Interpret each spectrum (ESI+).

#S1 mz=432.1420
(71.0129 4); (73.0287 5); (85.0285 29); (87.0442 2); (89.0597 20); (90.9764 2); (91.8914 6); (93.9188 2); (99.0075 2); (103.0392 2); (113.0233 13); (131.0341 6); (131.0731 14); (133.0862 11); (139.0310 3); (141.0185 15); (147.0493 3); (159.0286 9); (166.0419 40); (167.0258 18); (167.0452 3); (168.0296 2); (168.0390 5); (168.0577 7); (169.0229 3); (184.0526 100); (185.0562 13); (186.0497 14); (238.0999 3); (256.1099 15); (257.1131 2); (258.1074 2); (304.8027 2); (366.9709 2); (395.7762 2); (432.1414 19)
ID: Mass differences fit C6H8O6 to 256.1099. Likely formula C19H26ClNO8 ([M+H]+, ion C19H27ClNO8+). (p = 0.89). RT = 2.5 min.
Ranked candidates for C19H26ClNO8 [M+H]+: CC(NC(C)(C)COC1OC(C(=O)O)C(O)C(O)C1O)C(=O)c1cccc(Cl)c1 (in silico), p=0.16 | CC1NC(C)(C)COC1(OC1OC(C(=O)O)C(O)C(O)C1O)c1cccc(Cl)c1, p=0.16 | not listed, p=0.68

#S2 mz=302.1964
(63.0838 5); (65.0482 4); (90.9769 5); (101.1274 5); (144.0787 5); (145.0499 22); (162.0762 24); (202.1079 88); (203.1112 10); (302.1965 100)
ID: Likely CC1(C)CC(O)CC(C)(C)N1CCOC(=O)CCC(=O)O (C15H27NO5, [M+H]+). (p = 0.71). RT = 0.6 min.
Ranked candidates for C15H27NO5 [M+H]+: CC1(C)CC(O)CC(C)(C)N1CCOC(=O)CCC(=O)O, p=0.71 | not listed, p=0.29

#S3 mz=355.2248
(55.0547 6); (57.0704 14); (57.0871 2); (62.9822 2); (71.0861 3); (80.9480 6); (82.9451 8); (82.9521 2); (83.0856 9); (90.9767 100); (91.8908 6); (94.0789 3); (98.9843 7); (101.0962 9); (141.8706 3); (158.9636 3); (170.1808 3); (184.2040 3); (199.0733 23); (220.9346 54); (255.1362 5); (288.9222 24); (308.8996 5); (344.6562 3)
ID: Ion formula probably C16H36O6P+. This scan alone may not settle the call. Some main peaks are unassigned, so the spectrum may be mixed. RT = 5.5 min

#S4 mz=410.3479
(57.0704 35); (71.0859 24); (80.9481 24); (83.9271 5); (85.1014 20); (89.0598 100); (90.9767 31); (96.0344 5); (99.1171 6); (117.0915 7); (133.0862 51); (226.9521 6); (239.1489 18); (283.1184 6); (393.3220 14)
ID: Mass differences fit NH3 to 393.3220. [M+NH4]+ of C21H44O6; a weak lead is 2-[2-[2-[2-(2-undecoxyethoxy)ethoxy]ethoxy]ethoxy]ethanol, CCCCCCCCCCCOCCOCCOCCOCCOCCO or something close to it. (p = 0.55). RT = 5.7 min.
Ranked candidates for C21H44O6 [M+NH4]+: 2-[2-[2-[2-(2-undecoxyethoxy)ethoxy]ethoxy]ethoxy]ethanol, CCCCCCCCCCCOCCOCCOCCOCCOCCO, p=0.55 | CC(C)CCCCCCCCOCCOCCOCCOCCOCCO, p=0.06 | CCCCCCCC(C)CCOCCOCCOCCOCCOCCO, p=0.05 | CCC(C)CCCCCCCOCCOCCOCCOCCOCCO, p=0.05 | not listed, p=0.29

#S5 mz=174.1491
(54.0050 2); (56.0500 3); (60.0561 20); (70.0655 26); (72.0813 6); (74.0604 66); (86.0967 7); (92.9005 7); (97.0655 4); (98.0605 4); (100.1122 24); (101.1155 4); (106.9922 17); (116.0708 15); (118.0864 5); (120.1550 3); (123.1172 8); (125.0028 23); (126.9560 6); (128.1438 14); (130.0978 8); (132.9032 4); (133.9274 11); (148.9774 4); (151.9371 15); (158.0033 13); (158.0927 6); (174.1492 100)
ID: Mass differences fit CH2O2 to 128.1438. Likely formula C9H19NO2 ([M+H]+, ion C9H20NO2+). (p = 0.80). RT = 0.6 min

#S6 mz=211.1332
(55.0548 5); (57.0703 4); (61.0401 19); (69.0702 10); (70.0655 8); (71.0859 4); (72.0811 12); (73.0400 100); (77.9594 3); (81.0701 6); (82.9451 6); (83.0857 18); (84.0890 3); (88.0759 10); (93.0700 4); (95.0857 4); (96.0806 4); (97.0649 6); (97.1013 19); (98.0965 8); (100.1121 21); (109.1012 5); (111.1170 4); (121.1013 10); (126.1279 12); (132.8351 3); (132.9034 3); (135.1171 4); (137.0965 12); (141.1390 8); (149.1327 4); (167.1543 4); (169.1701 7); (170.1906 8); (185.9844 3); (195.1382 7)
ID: Composition C12H19O3+; not identified further. This scan alone may not settle the call. Some main peaks are unassigned, so the spectrum may be mixed. RT = 3.7 min

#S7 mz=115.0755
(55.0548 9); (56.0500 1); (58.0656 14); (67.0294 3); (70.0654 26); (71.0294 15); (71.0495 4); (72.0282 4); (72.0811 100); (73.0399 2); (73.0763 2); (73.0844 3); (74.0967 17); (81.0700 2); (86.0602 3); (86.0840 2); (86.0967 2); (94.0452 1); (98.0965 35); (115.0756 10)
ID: Low-mass fragments fit 70.0654 C4H8N+, 58.0656 C3H8N+, 55.0548 C4H7+. Possible markers: 70.0654 (proline immonium). No confident formula. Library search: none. RT = 5.3 min

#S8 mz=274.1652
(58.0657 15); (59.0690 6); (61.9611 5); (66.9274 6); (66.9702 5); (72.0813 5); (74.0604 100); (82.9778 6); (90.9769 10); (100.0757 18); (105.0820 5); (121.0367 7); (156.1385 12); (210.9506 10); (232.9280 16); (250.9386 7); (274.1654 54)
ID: Low-mass fragments fit 156.1385 C9H18NO+, 74.0604 C3H8NO+, 72.0813 C4H10N+, 58.0657 C3H8N+. Tentative formulas, best first: C13H24NO5+, score 0.56. Top candidate: [M+H]+ of C13H23NO5. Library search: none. RT = 2.3 min

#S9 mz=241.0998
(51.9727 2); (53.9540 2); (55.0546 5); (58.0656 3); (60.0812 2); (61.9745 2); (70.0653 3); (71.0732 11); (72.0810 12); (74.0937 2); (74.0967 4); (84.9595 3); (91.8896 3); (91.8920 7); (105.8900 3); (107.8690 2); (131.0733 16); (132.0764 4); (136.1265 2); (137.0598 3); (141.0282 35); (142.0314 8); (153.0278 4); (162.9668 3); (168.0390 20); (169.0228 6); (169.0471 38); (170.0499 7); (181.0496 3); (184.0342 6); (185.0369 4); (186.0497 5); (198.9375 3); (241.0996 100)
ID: Low-mass fragments fit 74.0967 C4H12N+, 72.0810 C4H10N+, 70.0653 C4H8N+, 60.0812 C3H10N+, 58.0656 C3H8N+, 55.0546 C4H7+. No confident formula. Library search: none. RT = 2.7 min

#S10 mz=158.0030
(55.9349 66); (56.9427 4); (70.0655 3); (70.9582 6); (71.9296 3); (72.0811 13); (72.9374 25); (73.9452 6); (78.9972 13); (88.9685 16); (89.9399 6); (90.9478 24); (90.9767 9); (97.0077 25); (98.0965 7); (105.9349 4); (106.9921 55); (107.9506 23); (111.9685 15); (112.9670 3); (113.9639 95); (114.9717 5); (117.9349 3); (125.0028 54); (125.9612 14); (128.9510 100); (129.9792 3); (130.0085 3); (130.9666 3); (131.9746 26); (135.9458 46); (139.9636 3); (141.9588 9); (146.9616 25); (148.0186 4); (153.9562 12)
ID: Likely inorganic or metal-containing ion. (p = 0.80). RT = 0.9 min

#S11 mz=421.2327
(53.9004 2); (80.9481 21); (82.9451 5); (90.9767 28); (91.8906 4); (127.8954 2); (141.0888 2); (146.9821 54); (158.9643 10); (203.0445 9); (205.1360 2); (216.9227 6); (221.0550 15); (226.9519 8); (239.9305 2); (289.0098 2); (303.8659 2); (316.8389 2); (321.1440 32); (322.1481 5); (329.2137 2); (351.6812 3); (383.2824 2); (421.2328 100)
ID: Likely Tri(butoxyethyl)phosphate, CCCCOCCOP(=O)(OCCOCCCC)OCCOCCCC (C18H39O7P, [M+Na]+). (p = 0.86). RT = 5.6 min.
Ranked candidates for C18H39O7P [M+Na]+: Tri(butoxyethyl)phosphate, CCCCOCCOP(=O)(OCCOCCCC)OCCOCCCC, p=0.86 | not listed, p=0.14

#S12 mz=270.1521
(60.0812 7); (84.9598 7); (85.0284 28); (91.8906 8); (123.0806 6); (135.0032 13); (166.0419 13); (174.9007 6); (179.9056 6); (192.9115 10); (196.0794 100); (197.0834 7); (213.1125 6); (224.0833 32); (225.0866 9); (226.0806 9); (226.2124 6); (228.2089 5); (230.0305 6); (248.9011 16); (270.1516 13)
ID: Likely formula C14H23NO2S ([M+H]+, ion C14H24NO2S+). This scan alone may not settle the call. (p = 0.93). RT = 2.8 min.
Ranked candidates for C14H23NO2S [M+H]+: CSc1cc(C(O)C(C)NC(C)(C)C)ccc1O (in silico), p=0.12 | not listed, p=0.88

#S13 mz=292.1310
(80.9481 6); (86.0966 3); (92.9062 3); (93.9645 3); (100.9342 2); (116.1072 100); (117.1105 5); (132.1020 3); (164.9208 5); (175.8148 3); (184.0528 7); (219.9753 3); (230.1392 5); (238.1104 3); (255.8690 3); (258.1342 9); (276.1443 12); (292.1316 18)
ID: Low-mass fragments fit 116.1072 C6H14NO+. Tentative formulas, best first: C12H23NO5P+, score 0.21. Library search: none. RT = 0.5 min

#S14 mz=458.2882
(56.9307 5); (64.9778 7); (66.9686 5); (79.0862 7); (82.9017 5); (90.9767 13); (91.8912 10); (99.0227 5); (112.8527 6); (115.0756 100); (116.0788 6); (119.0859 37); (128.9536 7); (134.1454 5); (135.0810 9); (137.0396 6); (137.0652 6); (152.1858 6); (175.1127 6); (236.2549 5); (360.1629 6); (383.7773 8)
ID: Low-mass fragments fit 135.0810 C9H11O+, 119.0859 C9H11+, 115.0756 C6H11O2+. Tentative formulas, best first: C20H45NO8P+, score 0.29. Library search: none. RT = 5.3 min

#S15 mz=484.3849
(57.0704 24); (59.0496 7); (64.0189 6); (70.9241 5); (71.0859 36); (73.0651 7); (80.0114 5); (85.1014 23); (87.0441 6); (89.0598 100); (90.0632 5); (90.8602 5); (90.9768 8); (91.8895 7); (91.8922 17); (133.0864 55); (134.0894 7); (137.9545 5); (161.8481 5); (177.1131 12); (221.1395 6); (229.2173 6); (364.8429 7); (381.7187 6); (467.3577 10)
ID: [M+NH4]+ of C24H50O8; a weak lead is CCCCCCCCCCOCCOCCOCCOCCOCCOCCOCCO or something close to it. (p = 0.64). RT = 5.4 min.
Ranked candidates for C24H50O8 [M+NH4]+: CCCCCCCCCCOCCOCCOCCOCCOCCOCCOCCO, p=0.64 | not listed, p=0.36

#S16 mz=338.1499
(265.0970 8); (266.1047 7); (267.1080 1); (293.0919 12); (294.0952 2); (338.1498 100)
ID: Mass differences fit C2H7N to 293.0919. Likely Zolpidem carboxylic acid, Cc1ccc2nc(-c3ccc(C(=O)O)cc3)c(CC(=O)N(C)C)n2c1 (C19H19N3O3, [M+H]+). Class: Azoles. (p = 0.86). RT = 2.5 min.
Ranked candidates for C19H19N3O3 [M+H]+: Zolpidem carboxylic acid, Cc1ccc2nc(-c3ccc(C(=O)O)cc3)c(CC(=O)N(C)C)n2c1, p=0.86 | Cc1ccc(-c2nc3ccc(C(=O)O)cn3c2CC(=O)N(C)C)cc1, p=0.09 | not listed, p=0.05

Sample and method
Source: Homo sapiens
MS platform: Q Exactive
Sample: material: serum
Study: U19 T1000 Serum Untargeted Metabolomics
Keywords: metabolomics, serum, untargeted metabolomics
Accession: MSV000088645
